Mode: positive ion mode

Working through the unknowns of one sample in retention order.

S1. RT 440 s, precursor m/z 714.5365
strong (>30%): 283.2619 [C18H35O2+] 714.5376 [precursor]
medium (5-30%): 89.0591 [C4H9O2+] 133.0848 [C6H13O3+] 177.1110 [C8H17O4+] 284.2674 311.2883 463.2498 697.5120 698.5234
weak (<5%): 87.0442 [C4H7O2+] 221.1409
Interpretation: Best ion formula, uncertain: C36H76NO12+. This ion alone may not settle the call.

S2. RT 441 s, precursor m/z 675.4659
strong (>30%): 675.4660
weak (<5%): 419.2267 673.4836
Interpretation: Best ion formula, uncertain: C34H68NaO11+. This scan alone may not settle the call.

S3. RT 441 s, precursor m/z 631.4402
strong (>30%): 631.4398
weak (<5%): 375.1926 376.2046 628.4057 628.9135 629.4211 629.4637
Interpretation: Best ion formula, uncertain: C32H64NaO10+. This scan alone may not settle the call.

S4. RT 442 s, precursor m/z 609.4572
strong (>30%): 283.2625 [C18H35O2+]
medium (5-30%): 133.0851 [C6H13O3+] 284.2653 609.4570 [precursor]
Interpretation: [M+H]+ of C32H64O10; probably CCCCCCCCCCCCCCCC(=O)OCCOCCOCCOCCOCCOCCOCCOCCO or a near isomer. Likely class: Fatty Acyls.
Structure candidates for C32H64O10 [M+H]+, most likely first: CCCCCCCCCCCCCCCC(=O)OCCOCCOCCOCCOCCOCCOCCOCCO: 0.73; something else: 0.27

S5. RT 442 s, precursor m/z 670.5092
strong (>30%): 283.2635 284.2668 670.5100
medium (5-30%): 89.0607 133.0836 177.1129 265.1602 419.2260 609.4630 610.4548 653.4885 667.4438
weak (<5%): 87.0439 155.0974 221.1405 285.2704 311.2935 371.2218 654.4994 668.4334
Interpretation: Best ion formula, uncertain: C34H72NO11+. This ion alone may not settle the call.

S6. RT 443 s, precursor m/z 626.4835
strong (>30%): 283.2628 [C18H35O2+] 623.0318 626.4832 [precursor]
medium (5-30%): 89.0590 [C4H9O2+] 133.0857 [C6H13O3+] 284.2681 609.4543 [C32H65O10+ loss of NH3] 624.0345
weak (<5%): 177.1089 541.0144 610.4564
Interpretation: Tentatively CCCCCCCCCCCCCCCC(=O)OCCOCCOCCOCCOCCOCCOCCOCCO or a related isomer (C32H64O10, [M+NH4]+).
Structure candidates for C32H64O10 [M+NH4]+, most likely first: CCCCCCCCCCCCCCCC(=O)OCCOCCOCCOCCOCCOCCOCCOCCO: 0.69; something else: 0.31

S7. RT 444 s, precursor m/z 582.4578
strong (>30%): 283.2632 [C18H35O2+] 582.4590 [precursor]
medium (5-30%): 89.0597 [C4H9O2+] 133.0853 [C6H13O3+] 177.1115 [C8H17O4+] 284.2661 565.4321 566.4304
Interpretation: [M+NH4]+ of C30H60O9; probably CCCCCCCCCCCCCCCC(=O)OCCOCCOCCOCCOCCOCCOCCO or a near isomer.
Structure candidates for C30H60O9 [M+NH4]+, most likely first: CCCCCCCCCCCCCCCC(=O)OCCOCCOCCOCCOCCOCCOCCO: 0.73; something else: 0.27

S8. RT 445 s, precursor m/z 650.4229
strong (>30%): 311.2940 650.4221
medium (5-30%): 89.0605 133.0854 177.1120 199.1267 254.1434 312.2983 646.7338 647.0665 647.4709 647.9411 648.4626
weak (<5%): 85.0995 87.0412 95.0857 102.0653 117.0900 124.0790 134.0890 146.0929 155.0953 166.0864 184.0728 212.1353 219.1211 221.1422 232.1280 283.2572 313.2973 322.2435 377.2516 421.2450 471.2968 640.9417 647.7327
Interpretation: Low-mass fragments fit 166.0864 C9H12NO2+, 133.0854 C6H13O3+, 95.0857 C7H11+.

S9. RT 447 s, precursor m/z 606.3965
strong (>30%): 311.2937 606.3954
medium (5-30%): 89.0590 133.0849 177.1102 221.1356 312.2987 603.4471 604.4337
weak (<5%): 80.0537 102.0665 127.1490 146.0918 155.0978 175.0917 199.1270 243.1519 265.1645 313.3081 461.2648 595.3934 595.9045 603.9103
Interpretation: Low-mass fragments fit 146.0918 C5H12N3O2+, 89.0590 C4H9O2+.

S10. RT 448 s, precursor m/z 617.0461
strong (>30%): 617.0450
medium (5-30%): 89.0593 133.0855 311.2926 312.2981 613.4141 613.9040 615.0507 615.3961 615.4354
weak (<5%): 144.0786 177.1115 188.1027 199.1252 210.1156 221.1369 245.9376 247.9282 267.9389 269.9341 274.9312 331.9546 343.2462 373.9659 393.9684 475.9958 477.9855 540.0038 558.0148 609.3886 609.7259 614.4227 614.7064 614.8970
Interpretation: Reads as inorganic or metal-containing ion. This scan alone may not settle the call.

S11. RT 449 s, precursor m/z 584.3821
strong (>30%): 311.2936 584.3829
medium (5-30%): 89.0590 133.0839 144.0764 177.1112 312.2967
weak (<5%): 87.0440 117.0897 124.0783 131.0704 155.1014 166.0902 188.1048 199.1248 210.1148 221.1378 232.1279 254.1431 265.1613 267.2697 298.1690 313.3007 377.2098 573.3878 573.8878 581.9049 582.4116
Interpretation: Low-mass fragments fit 144.0764 C5H10N3O2+, 131.0704 C6H11O3+, 89.0590 C4H9O2+, 87.0440 C4H7O2+.

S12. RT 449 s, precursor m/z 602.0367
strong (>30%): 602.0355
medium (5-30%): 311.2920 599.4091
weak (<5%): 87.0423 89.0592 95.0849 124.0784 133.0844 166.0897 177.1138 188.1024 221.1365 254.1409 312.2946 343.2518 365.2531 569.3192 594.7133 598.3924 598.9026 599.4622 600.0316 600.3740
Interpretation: Low-mass fragments fit 95.0849 C7H11+, 89.0592 C4H9O2+.

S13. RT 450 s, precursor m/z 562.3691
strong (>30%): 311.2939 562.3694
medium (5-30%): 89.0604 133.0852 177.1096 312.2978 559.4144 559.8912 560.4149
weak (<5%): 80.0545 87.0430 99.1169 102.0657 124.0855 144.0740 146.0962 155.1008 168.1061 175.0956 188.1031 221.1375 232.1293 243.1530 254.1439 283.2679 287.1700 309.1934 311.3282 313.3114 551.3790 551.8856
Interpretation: Low-mass fragments fit 146.0962 C10H12N+, 102.0657 C3H8N3O+, 99.1169 C7H15+.

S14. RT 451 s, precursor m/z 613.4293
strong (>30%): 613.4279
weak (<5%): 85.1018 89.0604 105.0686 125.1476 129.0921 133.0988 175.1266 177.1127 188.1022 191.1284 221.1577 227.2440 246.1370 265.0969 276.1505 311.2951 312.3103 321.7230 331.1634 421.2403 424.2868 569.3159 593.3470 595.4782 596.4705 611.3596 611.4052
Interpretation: Composition C32H62NaO9+; not identified further. This scan alone may not settle the call.

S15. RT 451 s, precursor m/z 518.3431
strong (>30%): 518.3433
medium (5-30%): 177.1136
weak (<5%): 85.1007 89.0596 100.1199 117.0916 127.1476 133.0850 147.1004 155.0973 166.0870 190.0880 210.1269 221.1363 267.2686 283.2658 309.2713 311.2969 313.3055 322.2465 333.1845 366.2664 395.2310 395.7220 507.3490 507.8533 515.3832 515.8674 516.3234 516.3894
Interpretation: Low-mass fragments fit 127.1476 C9H19+, 89.0596 C4H9O2+, 85.1007 C6H13+.

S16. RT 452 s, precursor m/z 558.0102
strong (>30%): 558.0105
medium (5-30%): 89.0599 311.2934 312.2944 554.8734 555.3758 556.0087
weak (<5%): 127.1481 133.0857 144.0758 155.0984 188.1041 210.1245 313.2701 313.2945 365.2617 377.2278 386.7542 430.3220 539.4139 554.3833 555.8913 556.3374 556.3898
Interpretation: Low-mass fragments fit 144.0758 C5H10N3O2+, 133.0857 C6H13O3+, 127.1481 C9H19+, 89.0599 C4H9O2+.
